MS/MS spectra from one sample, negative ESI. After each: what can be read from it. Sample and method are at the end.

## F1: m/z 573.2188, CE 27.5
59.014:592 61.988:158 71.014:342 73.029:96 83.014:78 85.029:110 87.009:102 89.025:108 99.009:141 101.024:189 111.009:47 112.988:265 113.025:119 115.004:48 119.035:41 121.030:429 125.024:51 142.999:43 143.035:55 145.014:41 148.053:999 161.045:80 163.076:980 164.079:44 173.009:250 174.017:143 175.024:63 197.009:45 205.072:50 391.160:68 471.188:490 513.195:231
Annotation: Ion formula probably C26H37O14-. (p = 0.89).
Annotated peaks: 471.188 = C22H31O11-; 205.072 = C8H13O6-; 197.009 = C8H5O6-; 174.017 = C6H6O6-•; 173.009 = C6H5O6-; 163.076 = C10H11O2-; 161.045 = C6H9O5-; 148.053 = C9H8O2-•; 145.014 = C5H5O5-; 143.035 = C6H7O4-; 142.999 = C5H3O5-; 125.024 = C6H5O3-; 121.030 = C7H5O2-; 119.035 = C4H7O4-; 115.004 = C4H3O4-; 113.025 = C5H5O3-; 112.988 = C4HO4-; 111.009 = C5H3O3-; 101.024 = C4H5O3-; 99.009 = C4H3O3-; 89.025 = C3H5O3-; 87.009 = C3H3O3-; 85.029 = C4H5O2-; 83.014 = C4H3O2-; 73.029 = C3H5O2-; 71.014 = C3H3O2-; 59.014 = C2H3O2-

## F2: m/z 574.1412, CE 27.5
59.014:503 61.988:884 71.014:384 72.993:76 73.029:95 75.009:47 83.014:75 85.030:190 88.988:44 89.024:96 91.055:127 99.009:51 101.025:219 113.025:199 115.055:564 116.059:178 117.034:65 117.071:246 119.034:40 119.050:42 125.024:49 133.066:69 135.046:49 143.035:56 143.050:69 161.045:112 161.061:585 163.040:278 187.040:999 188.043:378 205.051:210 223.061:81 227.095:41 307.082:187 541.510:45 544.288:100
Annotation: Low-mass fragments fit 143.035 C6H7O4-, 117.071 C9H9-, 115.055 C9H7-, 113.025 C5H5O3-, 101.025 C4H5O3-, 99.009 C4H3O3-, 91.055 C7H7-, 89.024 C3H5O3-, 85.030 C4H5O2-, 83.014 C4H3O2-, 73.029 C3H5O2-, 72.993 C2HO3-, 71.014 C3H3O2-, 59.014 C2H3O2-. No formula scored well. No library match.

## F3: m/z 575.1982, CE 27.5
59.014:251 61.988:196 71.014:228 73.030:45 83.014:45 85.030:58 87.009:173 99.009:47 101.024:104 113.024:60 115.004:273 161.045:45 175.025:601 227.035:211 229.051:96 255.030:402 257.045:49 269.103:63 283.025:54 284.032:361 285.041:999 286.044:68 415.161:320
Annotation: Ion formula probably C25H35O15-. (p = 0.79).
Annotated peaks: 415.161 = C19H27O10-; 285.041 = C15H9O6-; 269.103 = C13H17O6-; 229.051 = C13H9O4-; 227.035 = C13H7O4-; 175.025 = C6H7O6-; 161.045 = C6H9O5-; 115.004 = C4H3O4-; 113.024 = C5H5O3-; 101.024 = C4H5O3-; 99.009 = C4H3O3-; 87.009 = C3H3O3-; 85.030 = C4H5O2-; 83.014 = C4H3O2-; 73.030 = C3H5O2-; 71.014 = C3H3O2-; 59.014 = C2H3O2-

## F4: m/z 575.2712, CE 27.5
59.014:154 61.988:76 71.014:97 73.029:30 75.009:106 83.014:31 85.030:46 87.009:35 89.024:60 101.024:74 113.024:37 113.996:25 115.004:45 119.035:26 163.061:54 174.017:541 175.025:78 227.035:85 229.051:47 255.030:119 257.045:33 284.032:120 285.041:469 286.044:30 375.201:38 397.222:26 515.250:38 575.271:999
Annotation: Ion formula probably C27H43O13-. (p = 0.83).
Annotated peaks: 575.271 = C27H43O13- (precursor); 515.250 = C25H39O11- (loss of C2H4O2); 285.041 = C15H9O6-; 284.032 = C15H8O6-•; 229.051 = C13H9O4-; 227.035 = C13H7O4-; 175.025 = C6H7O6-; 174.017 = C6H6O6-•; 163.061 = C6H11O5-; 119.035 = C4H7O4-; 115.004 = C4H3O4-; 113.024 = C5H5O3-; 101.024 = C4H5O3-; 89.024 = C3H5O3-; 87.009 = C3H3O3-; 85.030 = C4H5O2-; 83.014 = C4H3O2-; 75.009 = C2H3O3-; 73.029 = C3H5O2-; 71.014 = C3H3O2-; 59.014 = C2H3O2-

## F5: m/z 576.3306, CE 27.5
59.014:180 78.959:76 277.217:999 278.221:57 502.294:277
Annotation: C28H51NO9P-; most likely C26H48NO7P as [M+CH3COO]-. No structure assigned. Class: Glycerophospholipids. (p = 0.85).
Annotated peaks: 502.294 = C25H45NO7P- (loss of C3H6O2); 277.217 = C18H29O2-; 78.959 = O3P-; 59.014 = C2H3O2-

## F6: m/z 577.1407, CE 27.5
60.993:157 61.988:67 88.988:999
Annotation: Ranked ion formulas (unconfirmed): C17H30N4O16P- 0.22. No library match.

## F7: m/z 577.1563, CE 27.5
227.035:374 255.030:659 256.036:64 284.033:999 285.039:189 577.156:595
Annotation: Tentatively CC1OC(OC2C(Oc3c(-c4ccc(O)cc4)oc4cc(O)cc(O)c4c3=O)OC(C)C(O)C2O)C(O)C(O)C1O or a related isomer (C27H30O14, [M-H]-). Class: Flavonoids. (p = 0.52).
Annotated peaks: 577.156 = C27H29O14- (precursor); 284.033 = C15H8O6-•; 227.035 = C13H7O4-
Chance of each structure for C27H30O14 [M-H]-: CC1OC(OC2C(Oc3c(-c4ccc(O)cc4)oc4cc(O)cc(O)c4c3=O)OC(C)C(O)C2O)C(O)C(O)C1O: 18%; none of these: 82%

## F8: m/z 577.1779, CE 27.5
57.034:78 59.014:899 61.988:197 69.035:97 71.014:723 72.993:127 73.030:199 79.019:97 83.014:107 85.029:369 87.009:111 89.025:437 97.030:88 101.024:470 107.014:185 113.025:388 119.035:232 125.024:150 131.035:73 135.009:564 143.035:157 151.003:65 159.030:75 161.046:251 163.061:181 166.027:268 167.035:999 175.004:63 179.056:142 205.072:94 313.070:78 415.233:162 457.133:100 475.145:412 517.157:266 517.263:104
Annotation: Ion formula probably C24H33O16-. (p = 0.88).
Annotated peaks: 517.157 = C22H29O14- (loss of C2H4O2); 205.072 = C8H13O6-; 179.056 = C6H11O6-; 167.035 = C8H7O4-; 166.027 = C8H6O4-•; 163.061 = C6H11O5-; 161.046 = C6H9O5-; 159.030 = C6H7O5-; 143.035 = C6H7O4-; 131.035 = C5H7O4-; 125.024 = C6H5O3-; 119.035 = C4H7O4-; 113.025 = C5H5O3-; 101.024 = C4H5O3-; 97.030 = C5H5O2-; 89.025 = C3H5O3-; 87.009 = C3H3O3-; 85.029 = C4H5O2-; 83.014 = C4H3O2-; 79.019 = C5H3O-; 73.030 = C3H5O2-; 72.993 = C2HO3-; 71.014 = C3H3O2-; 69.035 = C4H5O-; 59.014 = C2H3O2-; 57.034 = C3H5O-

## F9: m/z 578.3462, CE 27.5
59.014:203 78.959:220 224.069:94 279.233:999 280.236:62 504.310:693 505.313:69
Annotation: A weak lead: LPC 18:2, C26H50NO7P, [M+CH3COO]-. (p = 0.50).
Annotated peaks: 504.310 = C25H47NO7P- (loss of C3H6O2); 279.233 = C18H31O2-; 224.069 = C7H15NO5P-; 78.959 = O3P-; 59.014 = C2H3O2-

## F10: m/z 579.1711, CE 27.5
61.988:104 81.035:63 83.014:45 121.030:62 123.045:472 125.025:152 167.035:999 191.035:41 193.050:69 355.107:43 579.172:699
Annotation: Ion formula probably C27H31O14-. (p = 0.57).
Annotated peaks: 579.172 = C27H31O14- (precursor); 193.050 = C10H9O4-; 191.035 = C10H7O4-; 167.035 = C8H7O4-; 125.025 = C6H5O3-; 123.045 = C7H7O2-; 121.030 = C7H5O2-; 83.014 = C4H3O2-; 81.035 = C5H5O-

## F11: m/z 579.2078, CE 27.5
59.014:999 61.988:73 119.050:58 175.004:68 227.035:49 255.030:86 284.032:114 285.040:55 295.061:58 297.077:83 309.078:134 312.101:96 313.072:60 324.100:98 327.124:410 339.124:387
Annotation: [M+CH3COO]- of C26H32O11; probably Dehydrodiconiferyl alcohol 4-O-beta-D-glucopyranoside, COc1cc(C2Oc3c(OC)cc(C=CCO)cc3C2CO)ccc1OC1OC(CO)C(O)C(O)C1O or a near isomer. Class: 2-arylbenzofuran flavonoids. (p = 0.79).
Annotated peaks: 327.124 = C19H19O5-; 313.072 = C17H13O6-; 309.078 = C18H13O5-; 297.077 = C17H13O5-; 295.061 = C17H11O5-; 284.032 = C15H8O6-•; 227.035 = C13H7O4-; 119.050 = C8H7O-; 59.014 = C2H3O2-
Chance of each structure for C26H32O11 [M+CH3COO]-: Dehydrodiconiferyl alcohol 4-O-beta-D-glucopyranoside, COc1cc(C2Oc3c(OC)cc(C=CCO)cc3C2CO)ccc1OC1OC(CO)C(O)C(O)C1O: 35%; COc1cc(C2Oc3c(OC)cc(C=CCO)cc3C2COC2OC(CO)C(O)C(O)C2O)ccc1O: 10%; COc1cc(C2Oc3c(OC)cc(C=CCOC4OC(CO)C(O)C(O)C4O)cc3C2CO)ccc1O: 10%; COc1cc(C2Oc3c(OC)cc(C4(O)CC4)cc3C2CO)ccc1OC1OC(CO)C(O)C(O)C1O: 4%; none of these: 41%

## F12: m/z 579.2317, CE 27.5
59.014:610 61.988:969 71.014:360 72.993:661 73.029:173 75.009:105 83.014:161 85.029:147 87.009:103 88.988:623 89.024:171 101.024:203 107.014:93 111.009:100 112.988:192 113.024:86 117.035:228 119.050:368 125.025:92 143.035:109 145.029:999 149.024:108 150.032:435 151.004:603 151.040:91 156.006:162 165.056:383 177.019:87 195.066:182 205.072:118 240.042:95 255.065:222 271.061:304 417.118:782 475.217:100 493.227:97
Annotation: Low-mass fragments fit 151.040 C8H7O3-, 143.035 C6H7O4-, 125.025 C6H5O3-, 119.050 C8H7O-, 113.024 C5H5O3-, 111.009 C5H3O3-, 101.024 C4H5O3-, 89.024 C3H5O3-, 87.009 C3H3O3-, 85.029 C4H5O2-, 83.014 C4H3O2-, 75.009 C2H3O3-, 73.029 C3H5O2-, 72.993 C2HO3-, 71.014 C3H3O2-, 59.014 C2H3O2-. No formula scored well. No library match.

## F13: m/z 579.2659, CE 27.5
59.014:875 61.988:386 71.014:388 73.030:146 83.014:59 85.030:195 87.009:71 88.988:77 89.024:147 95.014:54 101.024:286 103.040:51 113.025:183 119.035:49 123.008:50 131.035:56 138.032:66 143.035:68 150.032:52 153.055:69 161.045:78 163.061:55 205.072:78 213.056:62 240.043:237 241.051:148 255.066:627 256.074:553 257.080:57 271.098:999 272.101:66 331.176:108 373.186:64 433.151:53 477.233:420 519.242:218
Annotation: Ion formula probably C26H43O14-. (p = 0.84).
Annotated peaks: 271.098 = C16H15O4-; 256.074 = C15H12O4-•; 255.066 = C15H11O4-; 241.051 = C14H9O4-; 240.043 = C14H8O4-•; 213.056 = C13H9O3-; 205.072 = C8H13O6-; 163.061 = C6H11O5-; 161.045 = C6H9O5-; 153.055 = C8H9O3-; 143.035 = C6H7O4-; 131.035 = C5H7O4-; 119.035 = C4H7O4-; 113.025 = C5H5O3-; 103.040 = C4H7O3-; 101.024 = C4H5O3-; 95.014 = C5H3O2-; 89.024 = C3H5O3-; 88.988 = C2HO4-; 87.009 = C3H3O3-; 85.030 = C4H5O2-; 83.014 = C4H3O2-; 73.030 = C3H5O2-; 71.014 = C3H3O2-; 59.014 = C2H3O2-

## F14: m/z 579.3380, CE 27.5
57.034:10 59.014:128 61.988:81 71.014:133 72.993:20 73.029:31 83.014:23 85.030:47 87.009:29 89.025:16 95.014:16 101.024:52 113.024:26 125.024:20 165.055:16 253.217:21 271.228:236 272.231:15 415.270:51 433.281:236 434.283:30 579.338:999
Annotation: Ion formula probably C28H51O12-. (p = 0.83).
Annotated peaks: 579.338 = C28H51O12- (precursor); 433.281 = C22H41O8-; 415.270 = C22H39O7-; 271.228 = C16H31O3-; 253.217 = C16H29O2-; 165.055 = C9H9O3-; 125.024 = C6H5O3-; 113.024 = C5H5O3-; 101.024 = C4H5O3-; 95.014 = C5H3O2-; 89.025 = C3H5O3-; 87.009 = C3H3O3-; 85.030 = C4H5O2-; 83.014 = C4H3O2-; 73.029 = C3H5O2-; 72.993 = C2HO3-; 71.014 = C3H3O2-; 59.014 = C2H3O2-; 57.034 = C3H5O-

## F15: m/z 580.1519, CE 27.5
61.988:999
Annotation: Ranked ion formulas (unconfirmed): C35H22N3O6- 0.40. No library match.

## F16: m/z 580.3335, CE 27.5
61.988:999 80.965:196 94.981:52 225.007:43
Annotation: Ranked ion formulas (unconfirmed): C31H50NO7S- 0.18. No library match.

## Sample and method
Species named by the depositors: Arundina graminifolia
MS platform: Q Exactive
Data set: Reference metabolome of Arundina graminifolia, several tissues, redundant spectra removed
